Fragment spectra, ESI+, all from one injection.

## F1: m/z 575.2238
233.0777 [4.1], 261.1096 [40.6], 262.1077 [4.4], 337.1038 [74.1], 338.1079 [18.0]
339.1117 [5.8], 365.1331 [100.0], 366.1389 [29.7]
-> C31H36NaO9+; most likely C31H36O9 as [M+Na]+. No structure assigned. RT 22 s.
Annotated peaks: m/z 365.1331 C20H22NaO5+; m/z 337.1038 C18H18NaO5+; m/z 261.1096 C13H18NaO4+; m/z 233.0777 C11H14NaO4+

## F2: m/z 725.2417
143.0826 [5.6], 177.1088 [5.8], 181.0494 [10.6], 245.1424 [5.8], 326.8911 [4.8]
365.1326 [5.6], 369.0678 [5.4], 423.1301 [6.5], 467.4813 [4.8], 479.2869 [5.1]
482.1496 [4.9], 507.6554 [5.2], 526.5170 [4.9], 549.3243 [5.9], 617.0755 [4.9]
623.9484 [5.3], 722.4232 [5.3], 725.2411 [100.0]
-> Tentative composition C35H42NaO15+. Another ion of the same compound would help confirm this. RT 258 s.

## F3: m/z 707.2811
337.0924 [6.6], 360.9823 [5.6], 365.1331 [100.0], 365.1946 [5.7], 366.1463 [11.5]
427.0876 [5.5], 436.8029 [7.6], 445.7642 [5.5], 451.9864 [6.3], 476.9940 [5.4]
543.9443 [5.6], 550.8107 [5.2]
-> [2M+Na]+ of C20H22O5; best candidate, uncertain: Di(propylene glycol) dibenzoate, CC(COCC(C)OC(=O)c1ccccc1)OC(=O)c1ccccc1. Another ion of the same compound would help confirm this. RT 122 s.
Annotated peaks: m/z 366.1463 C22H22O5+•; m/z 365.1946 C20H29O6+; m/z 337.0924 C16H17O8+

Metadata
Organism or sample type: Homo sapiens
Acquired on: maXis
Study design: Swab samples from pediatric cystic fibrosis patients were profiled by LC-MS/MS for metabolomics.
Clinical group: pediatric cystic fibrosis
Method: maXis LC-MS/MS
Data set: Pediatric CF samples
Keywords: Cystic fibrosis, pediatric
Accession: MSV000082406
